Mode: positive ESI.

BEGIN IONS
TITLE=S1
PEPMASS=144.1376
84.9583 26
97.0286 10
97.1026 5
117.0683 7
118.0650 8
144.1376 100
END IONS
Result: Best ion formula, uncertain: C8H18NO+. Observed at 232 s.

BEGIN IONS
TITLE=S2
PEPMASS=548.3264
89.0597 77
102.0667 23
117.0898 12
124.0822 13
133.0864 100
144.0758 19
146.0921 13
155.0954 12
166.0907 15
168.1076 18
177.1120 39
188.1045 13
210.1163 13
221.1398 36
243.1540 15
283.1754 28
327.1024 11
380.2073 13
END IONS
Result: Best ion formula, uncertain: C23H50NO13+. This scan alone may not settle the call. Observed at 232 s.
Peaks: 283.1754: C12H27O7+; 221.1398: C13H19NO2+•; 177.1120: C8H17O4+; 133.0864: C6H13O3+; 117.0898: C6H13O2+; 89.0597: C4H9O2+

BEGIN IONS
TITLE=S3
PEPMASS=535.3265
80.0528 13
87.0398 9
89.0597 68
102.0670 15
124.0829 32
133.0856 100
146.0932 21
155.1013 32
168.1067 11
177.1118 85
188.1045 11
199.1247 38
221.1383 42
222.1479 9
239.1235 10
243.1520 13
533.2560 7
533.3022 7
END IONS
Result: Best ion formula, uncertain: C30H47O8+. This scan alone may not settle the call. Observed at 232 s.

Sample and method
Source: Homo sapiens
Acquired on: maXis
Study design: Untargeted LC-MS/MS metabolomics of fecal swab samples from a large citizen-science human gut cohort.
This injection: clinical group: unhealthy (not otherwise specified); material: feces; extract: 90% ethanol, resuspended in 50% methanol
Dataset: AmericanGut3K dataset
